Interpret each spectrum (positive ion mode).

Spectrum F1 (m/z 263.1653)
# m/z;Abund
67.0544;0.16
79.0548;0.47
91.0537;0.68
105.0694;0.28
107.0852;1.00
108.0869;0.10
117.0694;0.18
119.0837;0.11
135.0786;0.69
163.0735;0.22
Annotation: Best ion formula, uncertain: C16H23O3+. Retention time: 32.0 min.
Assigned peaks: 67.0544 C5H7+ (C11H16O3 lost) | 79.0548 C6H7+ (C10H16O3 lost) | 91.0537 C7H7+ (C9H16O3 lost) | 105.0694 C8H9+ (C8H14O3 lost) | 107.0852 C8H11+ (C8H12O3 lost) | 117.0694 C9H9+ (C7H14O3 lost) | 119.0837 C9H11+ (C7H12O3 lost) | 135.0786 C9H11O+ (C7H12O2 lost) | 163.0735 C10H11O2+ (C6H12O lost)

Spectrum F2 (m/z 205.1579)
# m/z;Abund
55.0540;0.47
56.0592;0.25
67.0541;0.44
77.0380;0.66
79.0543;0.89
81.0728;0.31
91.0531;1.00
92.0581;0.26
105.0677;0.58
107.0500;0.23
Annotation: The ion is C14H21O+. A better scan would help confirm this. Retention time: 32.1 min.
Candidates for C14H20O [M+H]+, with the chance of each: CC(=O)C=CC=C1C2CCC(C2)C1(C)C 0.09 | CC12CCC(=O)C=C1CC1C(C2)C1(C)C 0.06 | other 0.85
Assigned peaks: 55.0540 C4H7+ (C10H14O lost) | 67.0541 C5H7+ (C9H14O lost) | 77.0380 C6H5+ (C8H16O lost) | 79.0543 C6H7+ (C8H14O lost) | 91.0531 C7H7+ (C7H14O lost) | 107.0500 C7H7O+ (C7H14 lost)

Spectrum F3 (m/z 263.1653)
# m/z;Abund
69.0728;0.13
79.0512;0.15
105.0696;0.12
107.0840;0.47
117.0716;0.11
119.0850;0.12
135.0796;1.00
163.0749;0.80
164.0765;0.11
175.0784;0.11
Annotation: Ion C16H23O3+, likely [M+H]+ of C16H22O3; structure open. A better scan would help confirm this. Retention time: 32.1 min.
Assigned peaks: 105.0696 C8H9+ (C8H14O3 lost) | 107.0840 C8H11+ (C8H12O3 lost) | 119.0850 C9H11+ (C7H12O3 lost) | 135.0796 C9H11O+ (C7H12O2 lost) | 163.0749 C10H11O2+ (C6H12O lost)

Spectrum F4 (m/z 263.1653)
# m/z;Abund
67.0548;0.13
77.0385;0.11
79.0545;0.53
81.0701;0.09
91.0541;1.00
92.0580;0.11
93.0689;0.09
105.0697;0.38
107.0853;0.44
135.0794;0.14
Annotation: Ion C16H23O3+, likely [M+H]+ of C16H22O3; structure open. Retention time: 32.0 min.
Assigned peaks: 67.0548 C5H7+ (C11H16O3 lost) | 77.0385 C6H5+ (C10H18O3 lost) | 79.0545 C6H7+ (C10H16O3 lost) | 81.0701 C6H9+ (C10H14O3 lost) | 91.0541 C7H7+ (C9H16O3 lost) | 93.0689 C7H9+ (C9H14O3 lost) | 105.0697 C8H9+ (C8H14O3 lost) | 107.0853 C8H11+ (C8H12O3 lost) | 135.0794 C9H11O+ (C7H12O2 lost)

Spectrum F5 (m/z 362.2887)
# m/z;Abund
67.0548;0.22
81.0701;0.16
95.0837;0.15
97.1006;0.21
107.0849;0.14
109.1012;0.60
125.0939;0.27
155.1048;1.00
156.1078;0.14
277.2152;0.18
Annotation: Probably FA 19:1;O3, C19H36O5, as [M+NH4]+. Retention time: 32.0 min.
Assigned peaks: 67.0548 C5H7+ | 81.0701 C6H9+ | 95.0837 C7H11+ | 97.1006 C7H13+ | 107.0849 C8H11+ | 109.1012 C8H13+ | 125.0939 C8H13O+ | 155.1048 C9H15O2+ | 277.2152 C18H29O2+ (CH11NO3 lost)

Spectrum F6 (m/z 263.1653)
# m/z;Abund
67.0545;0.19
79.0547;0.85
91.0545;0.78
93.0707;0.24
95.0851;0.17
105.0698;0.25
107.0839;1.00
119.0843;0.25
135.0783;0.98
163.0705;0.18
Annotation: Best ion formula, uncertain: C16H23O3+. Retention time: 32.1 min.
Assigned peaks: 67.0545 C5H7+ (C11H16O3 lost) | 79.0547 C6H7+ (C10H16O3 lost) | 91.0545 C7H7+ (C9H16O3 lost) | 93.0707 C7H9+ (C9H14O3 lost) | 95.0851 C7H11+ (C9H12O3 lost) | 105.0698 C8H9+ (C8H14O3 lost) | 107.0839 C8H11+ (C8H12O3 lost) | 119.0843 C9H11+ (C7H12O3 lost) | 135.0783 C9H11O+ (C7H12O2 lost)

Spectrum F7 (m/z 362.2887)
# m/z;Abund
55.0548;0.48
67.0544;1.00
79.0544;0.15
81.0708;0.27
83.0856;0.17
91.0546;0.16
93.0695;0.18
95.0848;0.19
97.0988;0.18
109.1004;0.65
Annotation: A weak lead: FA 18:1;O3 methyl ester, C19H36O5, [M+NH4]+. Retention time: 31.9 min.
Assigned peaks: 55.0548 C4H7+ | 67.0544 C5H7+ | 79.0544 C6H7+ | 81.0708 C6H9+ | 83.0856 C6H11+ | 91.0546 C7H7+ | 93.0695 C7H9+ | 95.0848 C7H11+ | 109.1004 C8H13+

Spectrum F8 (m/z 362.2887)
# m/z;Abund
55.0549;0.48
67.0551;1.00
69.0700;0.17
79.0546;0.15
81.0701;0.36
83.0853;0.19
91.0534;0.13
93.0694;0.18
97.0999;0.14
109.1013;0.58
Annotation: A weak lead: FA 18:1;O3 methyl ester, C19H36O5, [M+NH4]+. Retention time: 32.0 min.
Assigned peaks: 55.0549 C4H7+ | 67.0551 C5H7+ | 69.0700 C5H9+ | 79.0546 C6H7+ | 81.0701 C6H9+ | 83.0853 C6H11+ | 91.0534 C7H7+ | 93.0694 C7H9+ | 97.0999 C7H13+ | 109.1013 C8H13+

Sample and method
Source: Sarcandra hainanensis
Acquired on: 6520B Q-TOF LC/MS
Material: plant extract
Project: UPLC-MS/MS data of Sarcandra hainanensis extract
